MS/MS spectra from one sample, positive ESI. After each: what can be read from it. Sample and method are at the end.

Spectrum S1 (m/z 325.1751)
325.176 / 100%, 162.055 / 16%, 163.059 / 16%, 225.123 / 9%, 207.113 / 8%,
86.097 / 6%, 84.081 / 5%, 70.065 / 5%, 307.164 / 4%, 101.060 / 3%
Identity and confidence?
Tentative composition C16H25N2O5+. This scan alone may not settle the call. RT 2.0 min.
Annotated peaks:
- 70.065 = C4H8N+
- 84.081 = C5H10N+
- 86.097 = C5H12N+
- 101.060 = C5H9O2+
- 162.055 = C9H8NO2+
- 207.113 = C11H15N2O2+
- 225.123 = C11H17N2O3+
- 307.164 = C16H23N2O4+
- 325.176 = C16H25N2O5+ precursor

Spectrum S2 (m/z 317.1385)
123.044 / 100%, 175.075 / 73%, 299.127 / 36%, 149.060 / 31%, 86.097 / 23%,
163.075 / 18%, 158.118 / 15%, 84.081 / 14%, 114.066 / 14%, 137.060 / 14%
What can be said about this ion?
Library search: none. Tentative formulas, best first: C12H22N4O4P+ (96% of fragment height). Precursor loses H2O to 299.127. Low-mass fragments fit 86.097 C5H12N+, 84.081 C5H10N+. Possible markers: 86.097 (leucine or isoleucine immonium). RT 2.0 min.

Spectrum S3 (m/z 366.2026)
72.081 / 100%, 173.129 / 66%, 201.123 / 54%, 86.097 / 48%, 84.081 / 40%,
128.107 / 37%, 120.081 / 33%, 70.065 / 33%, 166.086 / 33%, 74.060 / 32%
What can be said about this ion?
[M+H]+ of C18H27N3O5; a weak lead is Ser-Ile-Phe, CCC(C)C(NC(=O)C(N)CO)C(=O)NC(Cc1ccccc1)C(=O)O or something close to it. RT 2.1 min.
Annotated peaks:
- 70.065 = C4H8N+
- 72.081 = C4H10N+
- 74.060 = C3H8NO+
- 84.081 = C5H10N+
- 86.097 = C5H12N+
- 120.081 = C8H10N+
- 128.107 = C7H14NO+
- 166.086 = C9H12NO2+
- 173.129 = C8H17N2O2+
- 201.123 = C9H17N2O3+

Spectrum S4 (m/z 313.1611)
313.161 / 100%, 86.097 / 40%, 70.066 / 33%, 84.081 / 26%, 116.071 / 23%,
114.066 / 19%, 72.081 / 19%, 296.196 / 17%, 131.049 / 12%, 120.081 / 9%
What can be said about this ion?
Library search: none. No confident formula. Low-mass fragments fit 116.071 C5H10NO2+, 86.097 C5H12N+, 84.081 C5H10N+, 72.081 C4H10N+, 70.066 C4H8N+. Possible markers: 86.097 (leucine or isoleucine immonium), 84.081 (lysine or pipecolate immonium), 70.066 (proline immonium). RT 2.0 min.

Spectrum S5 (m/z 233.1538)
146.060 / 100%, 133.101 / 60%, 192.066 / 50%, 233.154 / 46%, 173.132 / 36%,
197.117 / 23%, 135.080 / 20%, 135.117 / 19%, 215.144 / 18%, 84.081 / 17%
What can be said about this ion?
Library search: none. No confident formula. Precursor loses H2O to 215.144, C2H4O2 to 173.132. Low-mass fragments fit 173.132 C13H17+, 135.117 C10H15+, 84.081 C5H10N+. Possible markers: 84.081 (lysine or pipecolate immonium). RT 2.0 min.

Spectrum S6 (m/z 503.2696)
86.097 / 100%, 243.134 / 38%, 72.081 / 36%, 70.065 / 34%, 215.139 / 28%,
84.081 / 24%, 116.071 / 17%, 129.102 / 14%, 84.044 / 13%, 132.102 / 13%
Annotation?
Tentative composition C22H39N4O9+. RT 2.1 min.
Annotated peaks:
- 70.065 = C4H8N+
- 72.081 = C4H10N+
- 84.044 = C4H6NO+
- 84.081 = C5H10N+
- 86.097 = C5H12N+
- 116.071 = C5H10NO2+
- 129.102 = C6H13N2O+
- 132.102 = C6H14NO2+
- 215.139 = C10H19N2O3+
- 243.134 = C11H19N2O4+

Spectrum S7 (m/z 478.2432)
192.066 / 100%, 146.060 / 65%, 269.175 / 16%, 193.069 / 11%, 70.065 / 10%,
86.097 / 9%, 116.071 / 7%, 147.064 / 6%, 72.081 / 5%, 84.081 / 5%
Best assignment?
Tentative composition C25H36NO8+. RT 1.9 min.
Annotated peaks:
- 70.065 = C4H8N+
- 72.081 = C4H10N+
- 84.081 = C5H10N+
- 86.097 = C5H12N+
- 116.071 = C5H10NO2+
- 146.060 = C9H8NO+
- 192.066 = C10H10NO3+
- 269.175 = C15H25O4+

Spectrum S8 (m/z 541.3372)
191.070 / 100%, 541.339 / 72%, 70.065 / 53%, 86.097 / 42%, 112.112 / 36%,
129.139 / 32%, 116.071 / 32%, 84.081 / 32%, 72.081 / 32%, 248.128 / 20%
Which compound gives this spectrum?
Tentative composition C30H45N4O5+. RT 2.0 min.
Annotated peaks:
- 70.065 = C4H8N+
- 72.081 = C4H10N+
- 84.081 = C5H10N+
- 86.097 = C5H12N+
- 112.112 = C7H14N+
- 116.071 = C5H10NO2+
- 129.139 = C7H17N2+
- 191.070 = C11H11O3+
- 248.128 = C14H18NO3+
- 541.339 = C30H45N4O5+ precursor

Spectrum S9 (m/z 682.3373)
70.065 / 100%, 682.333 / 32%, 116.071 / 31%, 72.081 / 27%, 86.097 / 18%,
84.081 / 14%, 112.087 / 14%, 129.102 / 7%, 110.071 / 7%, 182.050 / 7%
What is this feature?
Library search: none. No confident formula. Low-mass fragments fit 116.071 C5H10NO2+, 86.097 C5H12N+, 84.081 C5H10N+, 72.081 C4H10N+, 70.065 C4H8N+. Possible markers: 86.097 (leucine or isoleucine immonium), 70.065 (proline immonium). RT 2.0 min.

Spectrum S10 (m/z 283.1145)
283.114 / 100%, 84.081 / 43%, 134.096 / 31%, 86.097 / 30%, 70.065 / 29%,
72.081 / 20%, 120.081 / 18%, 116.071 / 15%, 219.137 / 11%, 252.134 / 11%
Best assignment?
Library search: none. No confident formula. Low-mass fragments fit 116.071 C5H10NO2+, 72.081 C4H10N+, 70.065 C4H8N+. Possible markers: 70.065 (proline immonium). RT 2.0 min.

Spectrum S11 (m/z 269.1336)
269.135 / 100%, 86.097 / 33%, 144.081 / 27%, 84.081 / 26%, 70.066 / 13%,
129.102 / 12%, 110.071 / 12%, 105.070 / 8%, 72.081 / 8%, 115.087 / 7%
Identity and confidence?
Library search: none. No confident formula. Low-mass fragments fit 115.087 C5H11N2O+, 105.070 C8H9+, 86.097 C5H12N+, 84.081 C5H10N+, 72.081 C4H10N+, 70.066 C4H8N+. Possible markers: 86.097 (leucine or isoleucine immonium), 84.081 (lysine or pipecolate immonium), 70.066 (proline immonium). RT 2.1 min.

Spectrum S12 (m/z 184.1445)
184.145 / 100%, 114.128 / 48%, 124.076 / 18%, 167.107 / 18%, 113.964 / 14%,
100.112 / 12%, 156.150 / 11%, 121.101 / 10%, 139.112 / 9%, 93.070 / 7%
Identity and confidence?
Tentative composition C9H18N3O+. RT 2.0 min.
Annotated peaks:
- 93.070 = C7H9+
- 100.112 = C6H14N+
- 114.128 = C7H16N+
- 124.076 = C7H10NO+
- 156.150 = C8H18N3+
- 184.145 = C9H18N3O+ precursor
Structure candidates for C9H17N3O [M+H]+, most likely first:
- CCCCCC1C(=O)N=C(N)N1C (in silico) (0.12)
- none of these (0.88)

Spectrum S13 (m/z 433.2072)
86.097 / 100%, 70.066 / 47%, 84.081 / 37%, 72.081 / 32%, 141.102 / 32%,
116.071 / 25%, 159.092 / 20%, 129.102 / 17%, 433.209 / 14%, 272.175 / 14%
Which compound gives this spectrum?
[M+H]+ of C21H28N4O6; a weak lead is CCC(C)C(N)C(=O)NC(Cc1c[nH]c2ccccc12)C(=O)NC(CC(=O)O)C(=O)O or something close to it. RT 2.0 min.
Annotated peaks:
- 70.066 = C4H8N+
- 72.081 = C4H10N+
- 84.081 = C5H10N+
- 86.097 = C5H12N+
- 116.071 = C5H10NO2+
- 129.102 = C6H13N2O+
- 141.102 = C7H13N2O+
- 159.092 = C10H11N2+
- 272.175 = C16H22N3O+
- 433.209 = C21H29N4O6+ precursor
Structure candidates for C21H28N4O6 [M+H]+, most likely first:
- CCC(C)C(N)C(=O)NC(Cc1c[nH]c2ccccc12)C(=O)NC(CC(=O)O)C(=O)O (0.34)
- CC(C)CC(N)C(=O)NC(Cc1c[nH]c2ccccc12)C(=O)NC(CC(=O)O)C(=O)O (0.17)
- none of these (0.49)

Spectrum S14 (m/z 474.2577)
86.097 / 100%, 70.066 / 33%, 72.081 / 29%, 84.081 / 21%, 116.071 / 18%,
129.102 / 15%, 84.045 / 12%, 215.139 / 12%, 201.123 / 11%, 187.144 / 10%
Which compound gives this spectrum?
C20H36N5O8+; most likely C20H35N5O8 as [M+H]+. No structure assigned. RT 1.9 min.
Annotated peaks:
- 70.066 = C4H8N+
- 72.081 = C4H10N+
- 84.045 = C4H6NO+
- 84.081 = C5H10N+
- 86.097 = C5H12N+
- 116.071 = C5H10NO2+
- 129.102 = C6H13N2O+
- 187.144 = C9H19N2O2+
- 201.123 = C9H17N2O3+
- 215.139 = C10H19N2O3+

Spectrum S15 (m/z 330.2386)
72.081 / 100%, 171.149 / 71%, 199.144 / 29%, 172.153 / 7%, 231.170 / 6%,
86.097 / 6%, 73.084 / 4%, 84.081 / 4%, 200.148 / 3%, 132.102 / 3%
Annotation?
C16H32N3O4+; most likely C16H31N3O4 as [M+H]+. No structure assigned. RT 2.1 min.
Annotated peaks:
- 72.081 = C4H10N+
- 86.097 = C5H12N+
- 171.149 = C9H19N2O+
- 199.144 = C10H19N2O2+
- 231.170 = C11H23N2O3+
Structure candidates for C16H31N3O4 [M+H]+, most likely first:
- Val-Val-Leu, CC(C)CC(NC(=O)C(NC(=O)C(N)C(C)C)C(C)C)C(=O)O (0.29)
- Val-Val-Ile, CCC(C)C(NC(=O)C(NC(=O)C(N)C(C)C)C(C)C)C(=O)O (0.18)
- none of these (0.53)

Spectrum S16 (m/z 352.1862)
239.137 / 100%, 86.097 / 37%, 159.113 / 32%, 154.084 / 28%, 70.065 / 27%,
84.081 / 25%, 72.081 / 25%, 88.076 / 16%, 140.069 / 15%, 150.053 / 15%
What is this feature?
Composition C17H26N3O5+; not identified further. This scan alone may not settle the call. RT 2.1 min.
Annotated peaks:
- 70.065 = C4H8N+
- 72.081 = C4H10N+
- 84.081 = C5H10N+
- 86.097 = C5H12N+
- 88.076 = C4H10NO+
- 159.113 = C7H15N2O2+

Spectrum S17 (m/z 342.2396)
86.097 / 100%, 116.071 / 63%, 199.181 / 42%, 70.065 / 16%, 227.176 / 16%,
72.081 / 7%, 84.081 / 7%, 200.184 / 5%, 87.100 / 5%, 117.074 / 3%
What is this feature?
[M+H]+ of C17H31N3O4; a weak lead is Ile-Ile-Pro, CCC(C)C(N)C(=O)NC(C(=O)N1CCCC1C(=O)O)C(C)CC or something close to it. Likely class: Carboxylic acids and derivatives. RT 1.9 min.
Annotated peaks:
- 70.065 = C4H8N+
- 72.081 = C4H10N+
- 84.081 = C5H10N+
- 86.097 = C5H12N+
- 116.071 = C5H10NO2+
- 199.181 = C11H23N2O+
- 227.176 = C12H23N2O2+
Structure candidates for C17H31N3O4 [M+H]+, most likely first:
- Ile-Ile-Pro, CCC(C)C(N)C(=O)NC(C(=O)N1CCCC1C(=O)O)C(C)CC (0.25)
- Ile-Leu-Pro, CCC(C)C(N)C(=O)NC(CC(C)C)C(=O)N1CCCC1C(=O)O (0.08)
- Leu-Ile-Pro, CCC(C)C(NC(=O)C(N)CC(C)C)C(=O)N1CCCC1C(=O)O (0.05)
- Leu-Leu-Pro, CC(C)CC(N)C(=O)NC(CC(C)C)C(=O)N1CCCC1C(=O)O (0.05)
- none of these (0.57)

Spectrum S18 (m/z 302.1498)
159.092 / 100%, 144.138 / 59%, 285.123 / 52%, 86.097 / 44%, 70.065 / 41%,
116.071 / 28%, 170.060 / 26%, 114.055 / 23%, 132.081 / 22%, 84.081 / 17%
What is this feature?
[M+H]+ of C16H19N3O3; probably trp-pro, NC(Cc1c[nH]c2ccccc12)C(=O)N1CCCC1C(=O)O or a near isomer. RT 2.0 min.
Annotated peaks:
- 70.065 = C4H8N+
- 84.081 = C5H10N+
- 86.097 = C5H12N+
- 114.055 = C5H8NO2+
- 116.071 = C5H10NO2+
- 132.081 = C9H10N+
- 159.092 = C10H11N2+
- 170.060 = C11H8NO+
- 285.123 = C16H17N2O3+
Structure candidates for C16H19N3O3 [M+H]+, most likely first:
- trp-pro, NC(Cc1c[nH]c2ccccc12)C(=O)N1CCCC1C(=O)O (0.75)
- none of these (0.25)

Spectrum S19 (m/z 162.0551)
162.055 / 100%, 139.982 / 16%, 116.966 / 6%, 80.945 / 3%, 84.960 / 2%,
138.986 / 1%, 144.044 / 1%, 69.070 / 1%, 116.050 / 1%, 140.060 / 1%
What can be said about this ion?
Probably not a sample metabolite as such: magnesium adduct ion, MgC3H12N3OS+. RT 2.0 min.

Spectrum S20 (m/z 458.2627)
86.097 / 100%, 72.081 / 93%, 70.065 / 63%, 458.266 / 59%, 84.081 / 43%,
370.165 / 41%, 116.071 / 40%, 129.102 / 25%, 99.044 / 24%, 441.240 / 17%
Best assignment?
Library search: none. No confident formula. Low-mass fragments fit 116.071 C5H10NO2+, 86.097 C5H12N+, 84.081 C5H10N+, 72.081 C4H10N+, 70.065 C4H8N+. Possible markers: 86.097 (leucine or isoleucine immonium), 84.081 (lysine or pipecolate immonium), 70.065 (proline immonium). RT 2.0 min.

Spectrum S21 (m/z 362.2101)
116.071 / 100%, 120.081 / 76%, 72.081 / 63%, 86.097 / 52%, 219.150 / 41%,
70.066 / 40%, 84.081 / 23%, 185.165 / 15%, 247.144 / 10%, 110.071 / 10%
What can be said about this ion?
C16H32N3O4S+; most likely C16H31N3O4S as [M+H]+. No structure assigned. RT 2.1 min.
Annotated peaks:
- 70.066 = C4H8N+
- 72.081 = C4H10N+
- 84.081 = C5H10N+
- 86.097 = C5H12N+
- 110.071 = C5H8N3+
- 116.071 = C5H10NO2+
- 120.081 = C8H10N+
- 185.165 = C10H21N2O+
- 219.150 = C13H19N2O+
- 247.144 = C14H19N2O2+

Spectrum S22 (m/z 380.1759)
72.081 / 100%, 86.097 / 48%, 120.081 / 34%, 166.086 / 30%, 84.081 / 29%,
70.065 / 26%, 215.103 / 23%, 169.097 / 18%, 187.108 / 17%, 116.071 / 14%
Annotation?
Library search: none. No confident formula. Low-mass fragments fit 120.081 C8H10N+, 116.071 C5H10NO2+, 86.097 C5H12N+, 84.081 C5H10N+, 72.081 C4H10N+, 70.065 C4H8N+. Possible markers: 120.081 (phenylalanine immonium), 86.097 (leucine or isoleucine immonium), 84.081 (lysine or pipecolate immonium). RT 2.1 min.

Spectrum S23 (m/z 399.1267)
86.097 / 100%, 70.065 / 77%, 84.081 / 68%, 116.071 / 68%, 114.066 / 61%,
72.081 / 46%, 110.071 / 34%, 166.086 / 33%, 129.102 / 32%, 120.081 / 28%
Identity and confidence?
[M+Na]+ of C17H20N4O6, probably Riboflavin, Cc1cc2nc3c(=O)[nH]c(=O)nc-3n(CC(O)C(O)C(O)CO)c2cc1C. This scan alone may not settle the call. RT 2.0 min.
Annotated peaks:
- 70.065 = C4H8N+
- 72.081 = C4H10N+
- 84.081 = C5H10N+
- 86.097 = C5H12N+
- 110.071 = C5H8N3+
- 114.066 = C4H8N3O+
- 116.071 = C5H10NO2+
- 120.081 = C8H10N+
- 129.102 = C6H13N2O+
- 166.086 = C9H12NO2+
Structure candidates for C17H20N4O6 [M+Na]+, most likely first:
- Riboflavin, Cc1cc2nc3c(=O)[nH]c(=O)nc-3n(CC(O)C(O)C(O)CO)c2cc1C (0.77)
- none of these (0.23)

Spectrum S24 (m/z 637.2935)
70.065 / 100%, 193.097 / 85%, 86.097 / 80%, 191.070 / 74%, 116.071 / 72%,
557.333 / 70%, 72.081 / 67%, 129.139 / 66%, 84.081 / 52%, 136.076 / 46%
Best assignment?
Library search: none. Tentative formulas, best first: C26H45N4O14+ (90% of fragment height). Low-mass fragments fit 129.139 C7H17N2+, 116.071 C5H10NO2+, 86.097 C5H12N+, 84.081 C5H10N+, 72.081 C4H10N+, 70.065 C4H8N+. Possible markers: 86.097 (leucine or isoleucine immonium), 84.081 (lysine or pipecolate immonium), 70.065 (proline immonium). RT 2.1 min.

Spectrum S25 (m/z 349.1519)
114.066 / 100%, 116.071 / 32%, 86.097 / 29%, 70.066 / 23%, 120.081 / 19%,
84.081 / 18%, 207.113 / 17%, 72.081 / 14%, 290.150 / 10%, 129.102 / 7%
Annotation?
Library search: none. No confident formula. Low-mass fragments fit 120.081 C8H10N+, 116.071 C5H10NO2+, 86.097 C5H12N+, 84.081 C5H10N+, 72.081 C4H10N+, 70.066 C4H8N+. Possible markers: 120.081 (phenylalanine immonium), 86.097 (leucine or isoleucine immonium), 84.081 (lysine or pipecolate immonium). RT 2.1 min.

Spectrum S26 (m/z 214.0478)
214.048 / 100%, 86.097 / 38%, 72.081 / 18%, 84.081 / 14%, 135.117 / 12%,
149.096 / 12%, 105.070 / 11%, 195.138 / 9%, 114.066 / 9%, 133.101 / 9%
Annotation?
Tentative composition C10H9NNaO3+. RT 2.0 min.

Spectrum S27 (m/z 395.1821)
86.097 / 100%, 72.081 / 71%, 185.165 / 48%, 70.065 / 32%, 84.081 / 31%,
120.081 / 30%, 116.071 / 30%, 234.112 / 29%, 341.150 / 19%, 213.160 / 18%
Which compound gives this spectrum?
C19H27N2O7+; most likely C19H26N2O7 as [M+H]+. No structure assigned. RT 2.0 min.
Annotated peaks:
- 70.065 = C4H8N+
- 72.081 = C4H10N+
- 84.081 = C5H10N+
- 86.097 = C5H12N+
- 116.071 = C5H10NO2+
- 120.081 = C8H10N+
- 185.165 = C10H21N2O+
- 213.160 = C11H21N2O2+
- 234.112 = C13H16NO3+
- 341.150 = C19H21N2O4+

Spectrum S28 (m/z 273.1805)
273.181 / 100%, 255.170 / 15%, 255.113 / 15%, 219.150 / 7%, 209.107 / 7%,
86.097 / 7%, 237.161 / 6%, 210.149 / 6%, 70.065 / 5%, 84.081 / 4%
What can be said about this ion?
Tentative composition C13H25N2O4+. This scan alone may not settle the call. RT 2.0 min.
Annotated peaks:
- 70.065 = C4H8N+
- 84.081 = C5H10N+
- 86.097 = C5H12N+
- 210.149 = C12H20NO2+
- 219.150 = C13H19N2O+
- 237.161 = C13H21N2O2+
- 255.170 = C13H23N2O3+
- 273.181 = C13H25N2O4+ precursor

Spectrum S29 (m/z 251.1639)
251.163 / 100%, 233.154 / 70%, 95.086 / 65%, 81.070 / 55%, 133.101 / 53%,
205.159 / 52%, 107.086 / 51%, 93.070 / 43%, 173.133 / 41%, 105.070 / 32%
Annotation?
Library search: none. No confident formula. Precursor loses H2O to 233.154, CH2O2 to 205.159. Low-mass fragments fit 173.133 C13H17+, 107.086 C8H11+, 105.070 C8H9+, 95.086 C7H11+, 93.070 C7H9+, 81.070 C6H9+. RT 2.0 min.

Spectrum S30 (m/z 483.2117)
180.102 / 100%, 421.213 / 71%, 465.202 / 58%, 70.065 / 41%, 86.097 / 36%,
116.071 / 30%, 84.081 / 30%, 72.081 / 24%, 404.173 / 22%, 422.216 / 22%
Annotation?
C26H31N2O7+; most likely C26H30N2O7 as [M+H]+. No structure assigned. RT 2.1 min.
Annotated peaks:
- 70.065 = C4H8N+
- 72.081 = C4H10N+
- 84.081 = C5H10N+
- 86.097 = C5H12N+
- 116.071 = C5H10NO2+
- 180.102 = C10H14NO2+
- 404.173 = C24H24N2O4+•
- 421.213 = C25H29N2O4+
- 465.202 = C26H29N2O6+

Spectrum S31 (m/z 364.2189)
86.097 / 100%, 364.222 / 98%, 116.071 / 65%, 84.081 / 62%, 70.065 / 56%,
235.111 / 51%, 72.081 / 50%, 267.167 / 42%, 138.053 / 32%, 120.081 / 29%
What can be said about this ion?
[M+Na]+ of C17H31N3O4; a weak lead is Ile-Ile-Pro, CCC(C)C(N)C(=O)NC(C(=O)N1CCCC1C(=O)O)C(C)CC or something close to it. Another ion of the same compound would help confirm this. RT 2.0 min.
Annotated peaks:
- 70.065 = C4H8N+
- 72.081 = C4H10N+
- 84.081 = C5H10N+
- 86.097 = C5H12N+
- 116.071 = C5H10NO2+
- 120.081 = C8H10N+
- 138.053 = C5H9NNaO2+
- 267.167 = C12H24N2NaO3+
- 364.222 = C17H31N3NaO4+ precursor

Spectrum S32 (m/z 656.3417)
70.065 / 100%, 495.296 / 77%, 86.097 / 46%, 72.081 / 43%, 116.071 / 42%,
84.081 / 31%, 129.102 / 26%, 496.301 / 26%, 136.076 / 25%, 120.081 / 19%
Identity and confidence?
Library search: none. No confident formula. Low-mass fragments fit 120.081 C8H10N+, 116.071 C5H10NO2+, 86.097 C5H12N+, 84.081 C5H10N+, 72.081 C4H10N+, 70.065 C4H8N+. Possible markers: 120.081 (phenylalanine immonium), 86.097 (leucine or isoleucine immonium), 84.081 (lysine or pipecolate immonium). RT 2.0 min.

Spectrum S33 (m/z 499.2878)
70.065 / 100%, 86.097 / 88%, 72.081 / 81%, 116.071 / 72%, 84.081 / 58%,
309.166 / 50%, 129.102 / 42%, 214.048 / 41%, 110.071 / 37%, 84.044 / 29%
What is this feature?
C22H39N6O7+; most likely C22H38N6O7 as [M+H]+. No structure assigned. RT 1.9 min.
Annotated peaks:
- 70.065 = C4H8N+
- 72.081 = C4H10N+
- 84.044 = C4H6NO+
- 84.081 = C5H10N+
- 86.097 = C5H12N+
- 110.071 = C5H8N3+
- 116.071 = C5H10NO2+
- 129.102 = C6H13N2O+
Structure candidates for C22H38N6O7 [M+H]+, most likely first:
- CC(C)C(NC(=O)C(N)CCC(N)=O)C(=O)NCC(=O)NC(C(=O)N1CCCC1C(=O)O)C(C)C (in silico) (0.11)
- none of these (0.89)

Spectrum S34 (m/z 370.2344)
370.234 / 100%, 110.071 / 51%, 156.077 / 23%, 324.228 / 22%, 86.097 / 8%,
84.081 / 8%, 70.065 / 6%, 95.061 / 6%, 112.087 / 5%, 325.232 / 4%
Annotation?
Tentative composition C18H32N3O5+. RT 2.1 min.
Annotated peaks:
- 70.065 = C4H8N+
- 84.081 = C5H10N+
- 86.097 = C5H12N+
- 95.061 = C5H7N2+
- 110.071 = C5H8N3+
- 112.087 = C5H10N3+
- 156.077 = C6H10N3O2+
- 324.228 = C17H30N3O3+
- 370.234 = C18H32N3O5+ precursor

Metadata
Source: Mus musculus
Acquired on: Q Exactive
Study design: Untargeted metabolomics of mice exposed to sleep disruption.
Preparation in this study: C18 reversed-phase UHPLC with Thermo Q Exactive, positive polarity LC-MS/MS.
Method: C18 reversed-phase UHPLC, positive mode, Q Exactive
Treatment: sleep disruption (group not specified)
Strain: C57BL/6N
Data set: ONR MouseStudy
Tags: Sleep disruption
Repository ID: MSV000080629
